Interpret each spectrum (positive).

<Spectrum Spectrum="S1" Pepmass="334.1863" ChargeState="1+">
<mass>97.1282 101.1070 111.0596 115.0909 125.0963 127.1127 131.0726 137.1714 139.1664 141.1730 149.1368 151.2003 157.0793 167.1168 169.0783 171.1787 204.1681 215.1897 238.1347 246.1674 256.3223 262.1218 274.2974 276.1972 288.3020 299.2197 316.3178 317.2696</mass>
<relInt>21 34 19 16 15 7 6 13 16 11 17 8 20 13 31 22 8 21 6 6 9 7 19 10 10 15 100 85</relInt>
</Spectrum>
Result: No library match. Formula: undetermined. Low-mass fragments fit 125.0963 C8H13O+, 101.1070 C5H13N2+. Observed at 14.4 min.

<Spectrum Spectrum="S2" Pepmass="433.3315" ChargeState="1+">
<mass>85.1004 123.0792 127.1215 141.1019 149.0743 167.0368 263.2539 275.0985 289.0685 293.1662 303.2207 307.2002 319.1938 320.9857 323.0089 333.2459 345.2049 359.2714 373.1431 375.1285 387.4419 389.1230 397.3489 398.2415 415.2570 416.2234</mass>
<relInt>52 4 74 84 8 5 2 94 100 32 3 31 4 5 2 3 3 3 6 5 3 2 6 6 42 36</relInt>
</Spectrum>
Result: Tentative composition C27H45O4+. A better scan would help confirm this. Much of the strong signal is not assigned to this ion. Observed at 14.4 min.

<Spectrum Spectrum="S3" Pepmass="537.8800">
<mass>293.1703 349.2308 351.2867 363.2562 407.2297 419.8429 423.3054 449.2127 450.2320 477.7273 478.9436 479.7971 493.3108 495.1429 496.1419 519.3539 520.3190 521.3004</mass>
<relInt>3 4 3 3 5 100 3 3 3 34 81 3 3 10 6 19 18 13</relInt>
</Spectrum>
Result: Likely inorganic or metal-containing ion. Observed at 14.5 min.

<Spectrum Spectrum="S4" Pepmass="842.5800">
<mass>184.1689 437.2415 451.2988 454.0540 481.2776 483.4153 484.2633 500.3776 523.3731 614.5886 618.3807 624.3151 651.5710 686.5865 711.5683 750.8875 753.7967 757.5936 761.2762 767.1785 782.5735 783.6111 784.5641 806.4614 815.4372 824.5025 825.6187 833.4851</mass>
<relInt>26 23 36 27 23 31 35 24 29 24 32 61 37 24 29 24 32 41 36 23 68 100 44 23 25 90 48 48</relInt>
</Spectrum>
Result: Tentative composition C50H76N5O6+. This ion alone may not settle the call. Observed at 14.5 min.

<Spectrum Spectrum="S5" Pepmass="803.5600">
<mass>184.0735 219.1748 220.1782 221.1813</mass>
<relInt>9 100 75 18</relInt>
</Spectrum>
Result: Tentatively Irganox 3114, CC(C)(C)c1cc(Cn2c(=O)n(Cc3cc(C(C)(C)C)c(O)c(C(C)(C)C)c3)c(=O)n(Cc3cc(C(C)(C)C)c(O)c(C(C)(C)C)c3)c2=O)cc(C(C)(C)C)c1O or a related isomer (C48H69N3O6, [M+NH4]+). The selected precursor is its M+2 isotope peak. Observed at 14.6 min.

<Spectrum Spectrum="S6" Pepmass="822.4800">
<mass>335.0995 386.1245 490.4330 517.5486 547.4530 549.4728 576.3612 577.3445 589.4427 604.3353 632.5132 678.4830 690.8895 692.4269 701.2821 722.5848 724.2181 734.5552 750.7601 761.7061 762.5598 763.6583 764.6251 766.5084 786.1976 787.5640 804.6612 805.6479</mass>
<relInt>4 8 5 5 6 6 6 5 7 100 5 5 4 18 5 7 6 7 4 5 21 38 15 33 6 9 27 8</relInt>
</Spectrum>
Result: Tentative composition C48H69KN3O6+. This ion alone may not settle the call. Observed at 14.6 min.

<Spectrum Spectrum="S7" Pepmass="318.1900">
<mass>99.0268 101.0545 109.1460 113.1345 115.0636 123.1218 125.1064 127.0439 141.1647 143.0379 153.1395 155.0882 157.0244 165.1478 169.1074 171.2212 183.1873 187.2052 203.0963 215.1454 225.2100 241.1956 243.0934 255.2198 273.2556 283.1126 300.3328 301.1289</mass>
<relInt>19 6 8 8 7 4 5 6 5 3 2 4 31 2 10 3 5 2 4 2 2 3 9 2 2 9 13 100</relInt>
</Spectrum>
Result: The ion is C15H28NO6+. A better scan would help confirm this. Much of the strong signal is not assigned to this ion. Observed at 14.7 min.

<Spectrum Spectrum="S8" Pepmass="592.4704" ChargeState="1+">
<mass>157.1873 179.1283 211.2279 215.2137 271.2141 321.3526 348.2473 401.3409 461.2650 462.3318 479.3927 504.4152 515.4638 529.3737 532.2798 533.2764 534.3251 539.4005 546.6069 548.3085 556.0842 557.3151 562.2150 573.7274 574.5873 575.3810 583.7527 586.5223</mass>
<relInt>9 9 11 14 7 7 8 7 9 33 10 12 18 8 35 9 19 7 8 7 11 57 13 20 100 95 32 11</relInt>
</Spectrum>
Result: The ion is C32H67NO6P+. A better scan would help confirm this. Observed at 14.8 min.

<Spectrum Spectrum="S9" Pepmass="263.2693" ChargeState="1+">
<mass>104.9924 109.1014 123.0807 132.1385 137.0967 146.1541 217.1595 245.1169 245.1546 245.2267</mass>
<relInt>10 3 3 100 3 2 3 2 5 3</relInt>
<annotation>"" "" "" "C7H18NO+" "" "" "" "" "" ""</annotation>
</Spectrum>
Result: Tentative composition C14H35N2O2+. Observed at 14.8 min.

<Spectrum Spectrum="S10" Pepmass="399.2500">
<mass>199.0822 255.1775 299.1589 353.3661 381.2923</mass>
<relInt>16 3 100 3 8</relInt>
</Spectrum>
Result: Tentative composition C18H40O7P+. Observed at 14.9 min.

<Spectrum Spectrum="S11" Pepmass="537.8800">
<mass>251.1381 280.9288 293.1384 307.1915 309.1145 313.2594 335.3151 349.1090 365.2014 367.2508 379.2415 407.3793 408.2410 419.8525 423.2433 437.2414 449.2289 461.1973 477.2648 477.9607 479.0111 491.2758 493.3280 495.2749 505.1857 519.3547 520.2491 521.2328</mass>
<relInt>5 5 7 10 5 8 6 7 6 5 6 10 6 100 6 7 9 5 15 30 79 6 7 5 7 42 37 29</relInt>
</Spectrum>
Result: Likely inorganic or metal-containing ion. A better scan would help confirm this. Observed at 14.9 min.

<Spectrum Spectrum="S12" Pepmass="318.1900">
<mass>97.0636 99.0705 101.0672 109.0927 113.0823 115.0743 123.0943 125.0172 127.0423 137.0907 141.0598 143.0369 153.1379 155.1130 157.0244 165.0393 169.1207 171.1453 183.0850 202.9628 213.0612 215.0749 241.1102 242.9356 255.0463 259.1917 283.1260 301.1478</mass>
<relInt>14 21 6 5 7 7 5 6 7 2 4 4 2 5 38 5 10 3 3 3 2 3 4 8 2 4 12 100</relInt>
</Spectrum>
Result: The ion is C15H28NO6+. A better scan would help confirm this. Much of the strong signal is not assigned to this ion. Observed at 15.2 min.

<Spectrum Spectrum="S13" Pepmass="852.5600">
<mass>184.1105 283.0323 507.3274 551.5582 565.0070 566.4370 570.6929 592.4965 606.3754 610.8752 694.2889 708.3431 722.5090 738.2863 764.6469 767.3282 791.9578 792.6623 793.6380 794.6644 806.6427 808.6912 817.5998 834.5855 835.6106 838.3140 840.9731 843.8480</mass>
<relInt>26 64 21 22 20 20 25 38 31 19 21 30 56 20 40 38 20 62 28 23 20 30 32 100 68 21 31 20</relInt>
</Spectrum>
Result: Tentative composition C43H83NO13P+. This ion alone may not settle the call. Observed at 15.2 min.

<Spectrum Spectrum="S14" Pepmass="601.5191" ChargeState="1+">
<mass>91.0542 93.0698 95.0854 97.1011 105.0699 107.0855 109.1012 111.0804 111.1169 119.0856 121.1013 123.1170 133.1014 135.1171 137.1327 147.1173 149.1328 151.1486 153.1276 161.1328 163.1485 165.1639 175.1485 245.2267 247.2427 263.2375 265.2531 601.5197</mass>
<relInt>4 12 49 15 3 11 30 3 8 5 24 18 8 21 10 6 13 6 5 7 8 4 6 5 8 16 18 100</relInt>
<annotation>"C7H7+" "C7H9+" "C7H11+" "C7H13+" "C8H9+" "C8H11+" "C8H13+" "C7H11O+" "C8H15+" "C9H11+" "C9H13+" "C9H15+" "C10H13+" "C10H15+" "C10H17+" "C11H15+" "C11H17+" "C11H19+" "C10H17O+" "C12H17+" "C12H19+" "C12H21+" "C13H19+" "C18H29+" "C18H31+" "C18H31O+" "C18H33O+" "precursor"</annotation>
</Spectrum>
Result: Likely formula C39H70O5 ([M+H-H2O]+, ion C39H69O4+). Observed at 15.3 min.

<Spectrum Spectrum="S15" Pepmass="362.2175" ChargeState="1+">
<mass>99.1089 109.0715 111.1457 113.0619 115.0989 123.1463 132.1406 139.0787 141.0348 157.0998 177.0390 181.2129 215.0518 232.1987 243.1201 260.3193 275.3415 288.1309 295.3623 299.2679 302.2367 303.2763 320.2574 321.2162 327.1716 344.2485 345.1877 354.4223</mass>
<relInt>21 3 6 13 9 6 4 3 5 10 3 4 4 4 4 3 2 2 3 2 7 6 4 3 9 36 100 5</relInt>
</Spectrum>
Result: The ion is C17H32NO7+. A better scan would help confirm this. Observed at 15.3 min.

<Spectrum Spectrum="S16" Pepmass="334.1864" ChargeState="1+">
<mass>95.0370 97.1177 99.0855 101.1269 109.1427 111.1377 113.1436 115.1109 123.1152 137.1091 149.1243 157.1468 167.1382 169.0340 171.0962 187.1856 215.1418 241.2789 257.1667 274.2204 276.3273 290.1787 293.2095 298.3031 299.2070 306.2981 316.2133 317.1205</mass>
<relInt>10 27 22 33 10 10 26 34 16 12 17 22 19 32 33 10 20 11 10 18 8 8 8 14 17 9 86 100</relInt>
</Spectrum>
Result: Tentative composition C15H28NO7+. A better scan would help confirm this. Observed at 15.3 min.

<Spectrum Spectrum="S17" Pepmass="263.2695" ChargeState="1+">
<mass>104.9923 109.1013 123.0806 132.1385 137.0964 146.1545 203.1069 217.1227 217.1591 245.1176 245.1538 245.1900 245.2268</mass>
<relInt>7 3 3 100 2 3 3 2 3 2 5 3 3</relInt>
<annotation>"" "" "" "C7H18NO+" "" "" "" "" "" "" "" "" ""</annotation>
</Spectrum>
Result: Tentative composition C14H35N2O2+. Observed at 15.4 min.

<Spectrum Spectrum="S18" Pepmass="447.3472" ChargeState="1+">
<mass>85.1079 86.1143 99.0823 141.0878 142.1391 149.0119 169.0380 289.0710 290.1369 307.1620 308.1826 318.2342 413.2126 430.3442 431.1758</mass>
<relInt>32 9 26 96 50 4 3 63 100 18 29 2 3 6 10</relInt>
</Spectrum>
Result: The ion is C28H47O4+. A better scan would help confirm this. Much of the strong signal is not assigned to this ion. Observed at 15.5 min.

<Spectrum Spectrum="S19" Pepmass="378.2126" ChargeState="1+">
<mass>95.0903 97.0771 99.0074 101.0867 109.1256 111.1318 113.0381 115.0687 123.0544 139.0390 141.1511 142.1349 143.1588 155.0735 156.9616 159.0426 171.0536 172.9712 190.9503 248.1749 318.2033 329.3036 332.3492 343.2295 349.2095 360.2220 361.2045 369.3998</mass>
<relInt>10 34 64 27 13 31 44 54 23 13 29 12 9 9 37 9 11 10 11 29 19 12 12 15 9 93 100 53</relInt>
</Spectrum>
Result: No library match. Formula: undetermined. Low-mass fragments fit 139.0390 C7H7O3+, 113.0381 C9H5+, 99.0074 C4H3O3+. Observed at 15.6 min.

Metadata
Species: Homo sapiens
Acquired on: LTQ Velos ETD
Preparation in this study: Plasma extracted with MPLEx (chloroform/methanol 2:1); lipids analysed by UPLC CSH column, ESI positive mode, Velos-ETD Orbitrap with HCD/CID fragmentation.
Material: blood plasma
Method: LC-MS/MS lipidomics, positive mode
Clinical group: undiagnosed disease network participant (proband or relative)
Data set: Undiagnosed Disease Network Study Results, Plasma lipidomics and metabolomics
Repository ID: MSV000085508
